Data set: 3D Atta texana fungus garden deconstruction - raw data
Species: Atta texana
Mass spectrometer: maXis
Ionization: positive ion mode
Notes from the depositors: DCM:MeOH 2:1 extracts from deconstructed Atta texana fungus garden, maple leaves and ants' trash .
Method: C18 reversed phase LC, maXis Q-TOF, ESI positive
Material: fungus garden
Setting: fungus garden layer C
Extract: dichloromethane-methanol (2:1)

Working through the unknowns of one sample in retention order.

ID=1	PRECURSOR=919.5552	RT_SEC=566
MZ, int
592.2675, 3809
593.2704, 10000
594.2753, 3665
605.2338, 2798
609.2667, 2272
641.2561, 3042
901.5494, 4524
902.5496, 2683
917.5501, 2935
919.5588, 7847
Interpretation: Ion C55H75N4O8+, likely [M+H]+ of C55H74N4O8; structure open. A better scan would help confirm this. (p = 0.72)

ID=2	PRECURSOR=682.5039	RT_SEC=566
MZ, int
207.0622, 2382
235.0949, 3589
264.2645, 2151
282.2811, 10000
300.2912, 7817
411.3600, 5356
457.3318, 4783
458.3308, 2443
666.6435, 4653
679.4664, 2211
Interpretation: Best ion formula, uncertain: C42H68NO6+.

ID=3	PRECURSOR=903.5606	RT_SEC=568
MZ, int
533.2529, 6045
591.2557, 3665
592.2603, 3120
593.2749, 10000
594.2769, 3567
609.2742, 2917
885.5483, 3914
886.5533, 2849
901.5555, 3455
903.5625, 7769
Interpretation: Neutral losses: H2O to 885.5483. Ion C55H75N4O7+, likely [M+H]+ of C55H74N4O7; structure open. Likely class: Tetrapyrroles and derivatives. A better scan would help confirm this. (p = 0.75)

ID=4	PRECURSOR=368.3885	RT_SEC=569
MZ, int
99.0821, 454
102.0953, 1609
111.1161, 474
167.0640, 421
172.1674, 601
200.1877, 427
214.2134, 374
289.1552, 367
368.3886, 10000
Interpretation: Best ion formula, uncertain: C24H50NO+. A better scan would help confirm this.

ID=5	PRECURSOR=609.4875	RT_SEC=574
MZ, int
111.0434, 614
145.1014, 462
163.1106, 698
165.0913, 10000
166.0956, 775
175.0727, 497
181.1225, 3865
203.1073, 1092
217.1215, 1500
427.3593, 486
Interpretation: Best ion formula, uncertain: C40H65O4+. (p = 0.81)

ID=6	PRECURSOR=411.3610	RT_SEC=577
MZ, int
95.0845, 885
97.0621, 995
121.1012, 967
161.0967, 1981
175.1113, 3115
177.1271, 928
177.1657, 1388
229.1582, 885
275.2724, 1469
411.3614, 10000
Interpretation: The ion is C29H47O+.

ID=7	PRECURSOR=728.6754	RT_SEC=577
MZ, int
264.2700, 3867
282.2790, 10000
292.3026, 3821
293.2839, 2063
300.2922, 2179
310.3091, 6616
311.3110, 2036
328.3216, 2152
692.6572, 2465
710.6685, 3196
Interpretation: Neutral losses: 2 H2O to 692.6572. Tentatively the lipid Cer 44:0;O5 (C44H89NO6, [M+H]+). (p = 0.58)

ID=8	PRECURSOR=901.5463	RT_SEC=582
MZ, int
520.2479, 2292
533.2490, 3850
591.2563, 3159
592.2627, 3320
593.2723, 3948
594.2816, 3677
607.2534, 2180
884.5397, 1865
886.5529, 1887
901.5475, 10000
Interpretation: Best ion formula, uncertain: C55H73N4O7+. A better scan would help confirm this. (p = 0.82)

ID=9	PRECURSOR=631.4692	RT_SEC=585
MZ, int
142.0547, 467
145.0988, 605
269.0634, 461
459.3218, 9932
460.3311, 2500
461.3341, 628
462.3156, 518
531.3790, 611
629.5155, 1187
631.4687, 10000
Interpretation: Best ion formula, uncertain: C40H64NaO4+. (p = 0.87)

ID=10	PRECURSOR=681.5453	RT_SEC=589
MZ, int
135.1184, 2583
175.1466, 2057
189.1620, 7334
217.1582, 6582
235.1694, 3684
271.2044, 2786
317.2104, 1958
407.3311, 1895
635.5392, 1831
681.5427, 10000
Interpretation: Neutral losses: CH2O2 to 635.5392. Ion C44H73O5+, likely [M+H]+ of C44H72O5; structure open. A better scan would help confirm this. (p = 0.86).
Possible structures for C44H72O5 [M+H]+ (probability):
CCCCCCCCCCCCCC(=O)OC1CCC2(C)C(CCC3(C)C2C(=O)C=C2C4CC(C)(C(=O)O)CCC4(C)CCC23C)C1(C)C, p=16%
none of these, p=84%

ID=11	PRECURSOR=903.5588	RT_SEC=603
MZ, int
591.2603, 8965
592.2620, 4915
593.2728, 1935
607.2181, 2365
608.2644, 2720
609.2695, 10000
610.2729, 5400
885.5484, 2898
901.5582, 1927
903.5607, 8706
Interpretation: Neutral losses: H2O to 885.5484. Best ion formula, uncertain: C55H75N4O7+. A better scan would help confirm this. (p = 0.81)

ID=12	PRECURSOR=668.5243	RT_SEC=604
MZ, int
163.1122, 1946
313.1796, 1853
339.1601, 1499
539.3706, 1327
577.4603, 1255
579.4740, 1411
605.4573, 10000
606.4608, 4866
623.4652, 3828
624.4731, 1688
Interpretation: Neutral losses: C2H7N to 623.4652, C3H9NO2 to 577.4603. By mass alone: 163.1122 C11H15O+.

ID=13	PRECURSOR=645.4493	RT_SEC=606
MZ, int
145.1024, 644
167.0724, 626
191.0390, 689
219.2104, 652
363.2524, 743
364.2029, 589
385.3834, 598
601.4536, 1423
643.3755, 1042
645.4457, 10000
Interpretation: Best ion formula, uncertain: C40H62NaO5+. Another ion of the same compound would help confirm this.

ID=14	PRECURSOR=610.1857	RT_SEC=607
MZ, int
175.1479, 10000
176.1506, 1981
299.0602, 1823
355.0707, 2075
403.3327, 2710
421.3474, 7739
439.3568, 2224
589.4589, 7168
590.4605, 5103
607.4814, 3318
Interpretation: Reads as siloxane background ion. A better scan would help confirm this. (p = 0.89)

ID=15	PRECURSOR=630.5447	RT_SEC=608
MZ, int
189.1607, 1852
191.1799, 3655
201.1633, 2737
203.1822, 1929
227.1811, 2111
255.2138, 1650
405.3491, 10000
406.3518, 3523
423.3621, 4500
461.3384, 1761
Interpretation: Best ion formula, uncertain: C40H72NO4+. A better scan would help confirm this. Some main peaks are unassigned, so the spectrum may be mixed.

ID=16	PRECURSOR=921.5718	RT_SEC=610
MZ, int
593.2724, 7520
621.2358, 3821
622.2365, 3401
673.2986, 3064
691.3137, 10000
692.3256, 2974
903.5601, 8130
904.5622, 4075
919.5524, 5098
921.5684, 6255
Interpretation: Neutral losses: H2O to 903.5601. Best ion formula, uncertain: C55H77N4O8+. (p = 0.57)

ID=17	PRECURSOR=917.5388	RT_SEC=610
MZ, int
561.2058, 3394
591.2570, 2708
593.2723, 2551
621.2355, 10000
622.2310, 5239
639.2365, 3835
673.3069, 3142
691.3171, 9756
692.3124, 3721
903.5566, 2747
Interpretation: Best ion formula, uncertain: C55H73N4O8+. A better scan would help confirm this.

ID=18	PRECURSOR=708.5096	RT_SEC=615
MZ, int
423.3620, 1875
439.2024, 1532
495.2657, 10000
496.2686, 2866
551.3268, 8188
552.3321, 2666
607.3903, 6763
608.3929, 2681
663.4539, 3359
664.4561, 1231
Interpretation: Neutral losses: C2H7N to 663.4539. Tentative formulas, best first: C46H66N3O3+ (68% of fragment height).

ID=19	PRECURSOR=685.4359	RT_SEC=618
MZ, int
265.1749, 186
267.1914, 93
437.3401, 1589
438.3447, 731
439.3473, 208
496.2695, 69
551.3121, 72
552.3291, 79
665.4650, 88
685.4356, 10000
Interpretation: Best ion formula, uncertain: C42H63NaO4P+. Another ion of the same compound would help confirm this.

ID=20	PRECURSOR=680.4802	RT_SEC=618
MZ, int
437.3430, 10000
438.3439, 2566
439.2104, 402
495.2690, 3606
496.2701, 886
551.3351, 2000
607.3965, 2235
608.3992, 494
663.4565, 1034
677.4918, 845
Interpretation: Neutral losses: NH3 to 663.4565. Best ion formula, uncertain: C42H67NO4P+. A better scan would help confirm this.

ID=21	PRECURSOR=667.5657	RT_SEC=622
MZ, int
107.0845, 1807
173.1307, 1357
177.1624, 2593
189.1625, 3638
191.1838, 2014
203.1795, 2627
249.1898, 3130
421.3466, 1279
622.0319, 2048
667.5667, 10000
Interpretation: Best ion formula, uncertain: C44H75O4+.

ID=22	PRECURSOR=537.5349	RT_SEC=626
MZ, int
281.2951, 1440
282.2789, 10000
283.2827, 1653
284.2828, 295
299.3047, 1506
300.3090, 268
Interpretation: [M+H]+ of C34H68N2O2; a weak lead is N-[2-(hexadecanoylamino)ethyl]hexadecanamide, CCCCCCCCCCCCCCCC(=O)NCCNC(=O)CCCCCCCCCCCCCCC or something close to it. Likely class: Fatty Acyls. (p = 0.68).
Possible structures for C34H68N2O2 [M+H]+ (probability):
N-[2-(hexadecanoylamino)ethyl]hexadecanamide, CCCCCCCCCCCCCCCC(=O)NCCNC(=O)CCCCCCCCCCCCCCC, p=68%
none of these, p=32%

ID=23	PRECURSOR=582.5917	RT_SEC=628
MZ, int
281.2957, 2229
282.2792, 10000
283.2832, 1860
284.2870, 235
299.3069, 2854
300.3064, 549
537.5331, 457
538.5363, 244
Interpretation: [M+NH4]+ of C36H72N2O2; probably N-[2-(hexadecanoylamino)ethyl]octadecanamide, CCCCCCCCCCCCCCCCCC(=O)NCCNC(=O)CCCCCCCCCCCCCCC or a near isomer. (p = 0.71).
Possible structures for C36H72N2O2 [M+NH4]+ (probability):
N-[2-(hexadecanoylamino)ethyl]octadecanamide, CCCCCCCCCCCCCCCCCC(=O)NCCNC(=O)CCCCCCCCCCCCCCC, p=71%
none of these, p=29%

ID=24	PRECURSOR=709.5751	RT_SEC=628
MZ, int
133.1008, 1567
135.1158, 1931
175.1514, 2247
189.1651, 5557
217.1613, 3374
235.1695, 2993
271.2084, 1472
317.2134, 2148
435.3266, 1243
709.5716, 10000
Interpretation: Best ion formula, uncertain: C46H77O5+. A better scan would help confirm this.

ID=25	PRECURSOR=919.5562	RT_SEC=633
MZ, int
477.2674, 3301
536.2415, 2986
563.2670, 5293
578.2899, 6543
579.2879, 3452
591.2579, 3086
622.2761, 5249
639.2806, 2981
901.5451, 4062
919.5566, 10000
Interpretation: Neutral losses: H2O to 901.5451.

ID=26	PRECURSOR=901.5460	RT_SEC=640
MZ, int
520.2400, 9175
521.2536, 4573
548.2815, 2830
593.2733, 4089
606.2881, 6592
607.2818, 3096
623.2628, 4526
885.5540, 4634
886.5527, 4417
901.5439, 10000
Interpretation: Best ion formula, uncertain: C55H73N4O7+. A better scan would help confirm this. (p = 0.72).
Possible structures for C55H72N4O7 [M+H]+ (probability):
C=CC1=C(C)C2=NC1=CC1=NC(=C(CC)C1=CO)C=c1[nH]c3c(c1C)C(=O)C(O)(C(=O)OC)C=3C1=NC(=C2)C(C)C1CCC(=O)OCC=C(C)CCCC(C)CCCC(C)CCCC(C)C, p=13%
C=CC1=C(C)C2=NC1=CC1=NC(=CC3=NC4=C(C5=NC(=C2)C(C)C5CCC(=O)OCC=C(C)CCCC(C)CCCC(C)CCCC(C)C)C2(C(=O)OC)OOC2(O)C4=C3C)C(CC)=C1C, p=6%
C=CC1=C(C)C2=NC1=CC1=NC(=CC3=NC4=C(C5=NC(=C2)C(C)C5CCC(=O)OCC=C(C)CCCC(C)CCCC(C)CCCC(C)C)C(O)(C(=O)OC)OC(=O)C4=C3C)C(CC)=C1C (in silico), p=3%
none of these, p=78%

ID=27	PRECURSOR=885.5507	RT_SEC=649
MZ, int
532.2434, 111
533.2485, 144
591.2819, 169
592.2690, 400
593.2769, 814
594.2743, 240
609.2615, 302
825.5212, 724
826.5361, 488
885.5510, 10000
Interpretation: Best ion formula, uncertain: C55H73N4O6+. A better scan would help confirm this. (p = 0.83)

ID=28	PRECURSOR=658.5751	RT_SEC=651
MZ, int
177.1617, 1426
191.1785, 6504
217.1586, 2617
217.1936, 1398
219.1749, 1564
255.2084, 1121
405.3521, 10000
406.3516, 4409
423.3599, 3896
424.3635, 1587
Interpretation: Best ion formula, uncertain: C42H76NO4+. A better scan would help confirm this. Some main peaks are unassigned, so the spectrum may be mixed.

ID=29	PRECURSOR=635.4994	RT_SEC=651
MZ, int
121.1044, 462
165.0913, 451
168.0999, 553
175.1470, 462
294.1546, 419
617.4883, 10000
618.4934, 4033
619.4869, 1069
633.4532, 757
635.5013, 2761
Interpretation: Neutral losses: H2O to 617.4883. Tentative formulas, best first: C37H67N2O6+ (55% of fragment height). The first would be C37H66N2O6 as [M+H]+.

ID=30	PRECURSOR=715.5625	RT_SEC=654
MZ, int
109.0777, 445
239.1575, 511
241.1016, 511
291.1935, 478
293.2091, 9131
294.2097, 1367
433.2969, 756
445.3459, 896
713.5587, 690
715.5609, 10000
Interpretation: Best ion formula, uncertain: C46H76NaO4+. A better scan would help confirm this. (p = 0.72)

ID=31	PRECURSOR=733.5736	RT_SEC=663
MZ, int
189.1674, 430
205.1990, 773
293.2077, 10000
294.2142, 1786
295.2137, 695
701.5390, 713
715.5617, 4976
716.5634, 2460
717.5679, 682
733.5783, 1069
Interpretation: Neutral losses: H2O to 715.5617. Best ion formula, uncertain: C46H78NaO5+. (p = 0.68)

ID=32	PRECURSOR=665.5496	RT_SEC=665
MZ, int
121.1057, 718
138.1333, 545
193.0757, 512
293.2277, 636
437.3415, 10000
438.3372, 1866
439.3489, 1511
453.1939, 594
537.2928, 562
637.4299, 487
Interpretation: The ion is C44H73O4+. A better scan would help confirm this. (p = 0.94)

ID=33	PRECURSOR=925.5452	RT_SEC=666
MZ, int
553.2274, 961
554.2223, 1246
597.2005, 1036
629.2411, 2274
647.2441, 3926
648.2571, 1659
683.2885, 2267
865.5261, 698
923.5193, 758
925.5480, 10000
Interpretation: Neutral losses: C2H4O2 to 865.5261. Best ion formula, uncertain: C55H74N4NaO7+. (p = 0.58)

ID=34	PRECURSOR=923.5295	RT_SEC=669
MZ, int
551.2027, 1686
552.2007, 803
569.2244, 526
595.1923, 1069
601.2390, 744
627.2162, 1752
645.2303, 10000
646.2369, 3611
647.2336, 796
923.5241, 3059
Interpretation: Ion C55H72N4NaO7+, likely [M+Na]+ of C55H72N4O7; structure open. A better scan would help confirm this. (p = 0.72)
